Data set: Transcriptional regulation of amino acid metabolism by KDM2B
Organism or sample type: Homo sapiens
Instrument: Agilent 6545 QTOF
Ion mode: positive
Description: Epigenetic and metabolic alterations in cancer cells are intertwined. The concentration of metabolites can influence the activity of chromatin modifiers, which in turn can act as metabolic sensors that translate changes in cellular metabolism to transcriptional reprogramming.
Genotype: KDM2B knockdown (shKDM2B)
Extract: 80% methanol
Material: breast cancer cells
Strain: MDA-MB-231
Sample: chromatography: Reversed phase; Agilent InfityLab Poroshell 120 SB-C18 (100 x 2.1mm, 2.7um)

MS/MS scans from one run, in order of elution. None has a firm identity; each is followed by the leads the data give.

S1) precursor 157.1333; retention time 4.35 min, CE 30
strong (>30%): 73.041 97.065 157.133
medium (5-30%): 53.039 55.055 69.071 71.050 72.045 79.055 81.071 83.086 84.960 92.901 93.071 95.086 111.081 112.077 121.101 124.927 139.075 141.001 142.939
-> C8H17N2O+; most likely C8H16N2O as [M+H]+. No structure assigned.
Fragment ions: 53.039 C4H5+ | 55.055 C4H7+ | 69.071 C5H9+ | 71.050 C4H7O+ | 72.045 C3H6NO+ | 73.041 C2H5N2O+ | 79.055 C6H7+ | 81.071 C6H9+ | 83.086 C6H11+ | 93.071 C7H9+ | 95.086 C7H11+ | 97.065 C6H9O+ | 111.081 C7H11O+ | 112.077 C6H10NO+ | 157.133 C8H17N2O+ (precursor)

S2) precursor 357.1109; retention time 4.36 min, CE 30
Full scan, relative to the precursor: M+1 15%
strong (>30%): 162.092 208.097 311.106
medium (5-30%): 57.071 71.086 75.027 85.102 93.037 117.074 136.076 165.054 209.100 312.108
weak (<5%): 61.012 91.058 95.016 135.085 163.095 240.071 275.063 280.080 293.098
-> Ion formula probably C15H21N2O6S+.
Fragment ions: 57.071 C4H9+ | 71.086 C5H11+ | 75.027 C3H7S+ | 85.102 C6H13+ | 93.037 C3H9OS+ | 117.074 C6H13S+ | 136.076 C8H10NO+ | 162.092 C10H12NO+ | 165.054 C9H9O3+ | 208.097 C11H14NO3+

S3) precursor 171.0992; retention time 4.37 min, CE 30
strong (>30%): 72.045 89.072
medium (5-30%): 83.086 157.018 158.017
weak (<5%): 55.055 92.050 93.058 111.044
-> Ion formula C12H12N+; adduct and structure open. What was isolated is the M+1 isotope of that ion.

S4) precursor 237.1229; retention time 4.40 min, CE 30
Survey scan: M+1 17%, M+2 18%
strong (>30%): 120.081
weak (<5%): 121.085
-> C12H17N2O3+; most likely C12H16N2O3 as [M+H]+. No structure assigned.
Fragment ions: 120.081 C8H10N+

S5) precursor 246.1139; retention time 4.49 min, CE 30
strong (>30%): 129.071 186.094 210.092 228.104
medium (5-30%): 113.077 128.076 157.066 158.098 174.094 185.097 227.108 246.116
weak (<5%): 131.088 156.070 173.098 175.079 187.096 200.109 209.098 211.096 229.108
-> Neutral losses: H2O to 228.104, C2H4O2 to 186.094.

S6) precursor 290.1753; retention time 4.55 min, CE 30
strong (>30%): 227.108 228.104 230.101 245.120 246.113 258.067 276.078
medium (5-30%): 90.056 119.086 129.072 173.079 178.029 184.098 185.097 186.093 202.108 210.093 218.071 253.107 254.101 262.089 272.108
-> Neutral losses: C2H7N to 245.120. Fragments with one fitting formula: 119.086 C9H11+, 90.056 C3H8NO2+.

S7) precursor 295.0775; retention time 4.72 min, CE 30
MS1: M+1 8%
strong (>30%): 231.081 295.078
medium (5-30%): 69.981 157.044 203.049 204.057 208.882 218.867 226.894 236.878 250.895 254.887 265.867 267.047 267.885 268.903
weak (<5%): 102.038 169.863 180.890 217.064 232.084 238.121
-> Ranked ion formulas (unconfirmed): C10H19N2O4S2+ (score 0.12, explains 41%).

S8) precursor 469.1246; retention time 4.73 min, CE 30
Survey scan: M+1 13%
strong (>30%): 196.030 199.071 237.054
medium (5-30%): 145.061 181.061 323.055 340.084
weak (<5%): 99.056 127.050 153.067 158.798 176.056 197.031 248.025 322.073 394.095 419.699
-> C16H21N8O7S+; most likely C16H20N8O7S as [M+H]+. No structure assigned. Likely class: Carboxylic acids and derivatives.
Possible structures for C16H20N8O7S [M+H]+ (probability): 0.15 NC(CCC(=O)NC(CSc1nc2nccnc2c(=O)n1N)C(=O)NCC(=O)O)C(=O)O (in silico) | 0.04 Nc1nc2nc(SCC(NC(=O)CCC(N)C(=O)O)C(=O)NCC(=O)O)cnc2c(=O)[nH]1 (in silico) | 0.03 Nc1nc2ncc(SCC(NC(=O)CCC(N)C(=O)O)C(=O)NCC(=O)O)nc2c(=O)[nH]1 (in silico) | 0.78 not listed
Fragment ions: 127.050 C5H7N2O2+ | 145.061 C5H9N2O3+ | 176.056 C6H10NO5+ | 181.061 C8H9N2O3+ | 196.030 C6H6N5OS+ | 199.071 C6H9N5O3+• | 237.054 C7H13N2O5S+ | 248.025 C9H6N5O2S+ | 323.055 C8H13N5O7S+• | 340.084 C11H14N7O4S+
